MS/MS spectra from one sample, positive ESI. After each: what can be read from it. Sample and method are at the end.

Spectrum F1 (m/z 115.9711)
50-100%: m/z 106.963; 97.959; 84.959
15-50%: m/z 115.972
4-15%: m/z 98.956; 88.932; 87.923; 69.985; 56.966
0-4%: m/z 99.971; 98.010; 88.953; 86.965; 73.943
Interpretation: Reads as inorganic or metal-containing ion. Estimated probability 0.80. Elutes at 8.9 min.

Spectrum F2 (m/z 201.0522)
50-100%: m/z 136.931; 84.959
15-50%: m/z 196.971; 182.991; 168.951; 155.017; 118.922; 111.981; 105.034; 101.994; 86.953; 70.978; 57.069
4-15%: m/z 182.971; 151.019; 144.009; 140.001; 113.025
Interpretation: No confident formula. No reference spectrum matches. Elutes at 10.3 min.

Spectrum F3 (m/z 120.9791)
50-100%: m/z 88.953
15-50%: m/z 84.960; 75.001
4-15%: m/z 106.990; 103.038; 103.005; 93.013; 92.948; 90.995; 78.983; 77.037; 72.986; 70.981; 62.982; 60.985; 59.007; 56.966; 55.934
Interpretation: Precursor loses CH4O to 88.953. No confident formula. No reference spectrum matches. Elutes at 9.6 min.

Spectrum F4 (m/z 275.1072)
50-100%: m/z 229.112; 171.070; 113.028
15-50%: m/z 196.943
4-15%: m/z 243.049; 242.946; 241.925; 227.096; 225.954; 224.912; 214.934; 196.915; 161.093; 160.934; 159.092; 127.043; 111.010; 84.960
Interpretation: Candidate ion formulas, none certain: C11H19N2O4S+ 0.08. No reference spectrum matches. Elutes at 12.5 min.

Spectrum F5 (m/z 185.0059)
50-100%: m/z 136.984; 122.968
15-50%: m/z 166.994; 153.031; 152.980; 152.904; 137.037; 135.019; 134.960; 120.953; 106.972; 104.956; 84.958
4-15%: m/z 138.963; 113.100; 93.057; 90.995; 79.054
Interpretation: Precursor loses CH4O to 152.980, C2H6O to 138.963. No confident formula. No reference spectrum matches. Elutes at 11.4 min.

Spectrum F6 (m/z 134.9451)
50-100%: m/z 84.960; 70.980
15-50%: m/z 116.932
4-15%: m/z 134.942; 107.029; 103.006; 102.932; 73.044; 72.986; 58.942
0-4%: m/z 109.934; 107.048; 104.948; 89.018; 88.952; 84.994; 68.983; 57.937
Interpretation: Reads as inorganic or metal-containing ion. Estimated probability 0.80. Elutes at 10.7 min.

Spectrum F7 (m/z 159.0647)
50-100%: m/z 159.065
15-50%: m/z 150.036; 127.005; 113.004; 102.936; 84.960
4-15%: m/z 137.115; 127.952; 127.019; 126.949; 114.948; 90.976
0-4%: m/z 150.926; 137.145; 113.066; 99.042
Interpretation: Ion formula probably C7H11O4+. This scan alone may not settle the call. Elutes at 8.5 min.

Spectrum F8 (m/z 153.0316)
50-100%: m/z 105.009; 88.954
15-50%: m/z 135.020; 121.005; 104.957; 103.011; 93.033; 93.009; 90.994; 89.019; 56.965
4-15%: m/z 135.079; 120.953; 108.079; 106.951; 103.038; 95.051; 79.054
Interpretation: Ion formula probably C4H10O4P+. Some main peaks are unassigned, so the spectrum may be mixed. Elutes at 10.7 min.

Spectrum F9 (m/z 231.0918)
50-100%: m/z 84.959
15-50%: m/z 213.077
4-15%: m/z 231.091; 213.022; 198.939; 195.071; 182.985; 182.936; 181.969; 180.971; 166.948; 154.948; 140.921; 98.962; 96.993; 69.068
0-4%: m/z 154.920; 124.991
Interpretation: Precursor loses 2 H2O to 195.071. No confident formula. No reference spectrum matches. Elutes at 8.5 min.

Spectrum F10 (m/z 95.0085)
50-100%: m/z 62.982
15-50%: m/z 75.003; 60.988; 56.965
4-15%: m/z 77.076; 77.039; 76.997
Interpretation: Precursor loses HF to 75.003, CH4O to 62.982. No confident formula. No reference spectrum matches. Elutes at 8.4 min.

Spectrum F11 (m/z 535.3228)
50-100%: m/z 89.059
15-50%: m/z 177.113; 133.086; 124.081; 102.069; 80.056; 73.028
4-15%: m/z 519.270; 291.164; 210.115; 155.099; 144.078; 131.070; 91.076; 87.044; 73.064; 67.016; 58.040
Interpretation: No confident formula. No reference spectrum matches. Elutes at 12.4 min.

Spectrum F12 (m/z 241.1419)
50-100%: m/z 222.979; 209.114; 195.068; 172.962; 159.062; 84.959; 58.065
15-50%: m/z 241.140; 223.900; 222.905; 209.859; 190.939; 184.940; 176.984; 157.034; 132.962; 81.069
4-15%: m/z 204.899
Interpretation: Precursor loses CH4O to 209.114. No confident formula. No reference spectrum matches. Elutes at 12.6 min.

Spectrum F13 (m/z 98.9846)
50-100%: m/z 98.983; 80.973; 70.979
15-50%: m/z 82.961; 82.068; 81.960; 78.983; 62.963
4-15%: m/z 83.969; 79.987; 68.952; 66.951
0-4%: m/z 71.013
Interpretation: Reads as inorganic or metal-containing ion. Estimated probability 0.80. Elutes at 12.6 min.

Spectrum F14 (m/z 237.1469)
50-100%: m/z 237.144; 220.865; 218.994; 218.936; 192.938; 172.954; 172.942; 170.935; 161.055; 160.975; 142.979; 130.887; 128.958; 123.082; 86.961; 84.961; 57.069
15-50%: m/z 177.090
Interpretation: No confident formula. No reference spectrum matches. Elutes at 12.6 min.

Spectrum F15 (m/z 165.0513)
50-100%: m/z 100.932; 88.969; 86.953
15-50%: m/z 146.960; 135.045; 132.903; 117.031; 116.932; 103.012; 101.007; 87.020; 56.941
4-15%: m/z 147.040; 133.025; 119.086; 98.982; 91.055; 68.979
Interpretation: Precursor loses H2O to 147.040, CH4O to 133.025. No confident formula. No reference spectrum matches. Elutes at 10.3 min.

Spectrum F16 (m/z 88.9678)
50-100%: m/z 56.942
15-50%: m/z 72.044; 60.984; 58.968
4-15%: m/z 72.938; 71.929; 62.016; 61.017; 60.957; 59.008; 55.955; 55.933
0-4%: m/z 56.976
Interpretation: Reads as inorganic or metal-containing ion. Estimated probability 0.80. Elutes at 12.4 min.

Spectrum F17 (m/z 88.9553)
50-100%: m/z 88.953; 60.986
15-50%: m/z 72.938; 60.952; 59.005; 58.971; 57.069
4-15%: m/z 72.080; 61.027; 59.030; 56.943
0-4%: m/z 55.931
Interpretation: Reads as inorganic or metal-containing ion. Estimated probability 0.80. Elutes at 9.6 min.

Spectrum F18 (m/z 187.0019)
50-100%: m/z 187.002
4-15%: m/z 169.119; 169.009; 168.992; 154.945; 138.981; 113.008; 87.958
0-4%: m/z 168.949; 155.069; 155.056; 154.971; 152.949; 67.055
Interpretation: Precursor loses H2O to 168.992. Candidate ion formulas, none certain: C3H8O7P+ 0.36. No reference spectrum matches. Elutes at 11.5 min.

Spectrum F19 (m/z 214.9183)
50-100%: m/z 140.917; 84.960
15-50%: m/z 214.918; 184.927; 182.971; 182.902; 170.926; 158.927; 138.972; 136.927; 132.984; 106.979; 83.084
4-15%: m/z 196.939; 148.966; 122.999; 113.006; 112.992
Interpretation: Precursor loses C2H2O3 to 140.917. No confident formula. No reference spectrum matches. Elutes at 11.0 min.

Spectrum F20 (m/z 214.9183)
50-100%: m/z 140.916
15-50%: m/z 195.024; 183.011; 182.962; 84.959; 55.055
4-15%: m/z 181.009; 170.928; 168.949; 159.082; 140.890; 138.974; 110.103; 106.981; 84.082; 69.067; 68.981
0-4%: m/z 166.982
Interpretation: Precursor loses CO2 to 170.928. No confident formula. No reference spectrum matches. Elutes at 12.1 min.

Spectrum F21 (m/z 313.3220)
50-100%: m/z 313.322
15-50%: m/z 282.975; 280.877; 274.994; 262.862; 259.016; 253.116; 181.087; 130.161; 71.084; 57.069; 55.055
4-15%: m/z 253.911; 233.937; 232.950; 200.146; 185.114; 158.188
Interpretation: No confident formula. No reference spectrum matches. Elutes at 12.5 min.

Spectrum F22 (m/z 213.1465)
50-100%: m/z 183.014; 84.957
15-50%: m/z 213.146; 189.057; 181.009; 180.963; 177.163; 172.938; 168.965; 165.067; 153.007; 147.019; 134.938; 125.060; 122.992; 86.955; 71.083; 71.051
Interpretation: No confident formula. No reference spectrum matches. Elutes at 12.9 min.

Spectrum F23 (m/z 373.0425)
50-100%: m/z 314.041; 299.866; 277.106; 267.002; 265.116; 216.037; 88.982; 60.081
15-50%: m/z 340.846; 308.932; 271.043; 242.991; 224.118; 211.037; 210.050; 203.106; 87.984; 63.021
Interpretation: No confident formula. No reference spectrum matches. Elutes at 12.9 min.

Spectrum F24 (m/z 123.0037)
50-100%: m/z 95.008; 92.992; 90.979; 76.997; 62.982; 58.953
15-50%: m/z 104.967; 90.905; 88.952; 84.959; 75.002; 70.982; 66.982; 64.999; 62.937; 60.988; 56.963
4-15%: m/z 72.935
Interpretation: Precursor loses CO to 95.008, CH2O to 92.992, CH2O2 to 76.997, C2H4O2 to 62.982. No confident formula. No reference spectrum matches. Elutes at 12.7 min.

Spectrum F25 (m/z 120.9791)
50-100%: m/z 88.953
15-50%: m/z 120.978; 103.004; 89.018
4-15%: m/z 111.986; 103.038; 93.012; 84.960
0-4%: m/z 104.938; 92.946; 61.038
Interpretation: Precursor loses CH4O to 88.953. No confident formula. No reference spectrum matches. Elutes at 10.1 min.

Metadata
Instrument: 6545 Q-TOF LC/MS
Run type: blank
Title: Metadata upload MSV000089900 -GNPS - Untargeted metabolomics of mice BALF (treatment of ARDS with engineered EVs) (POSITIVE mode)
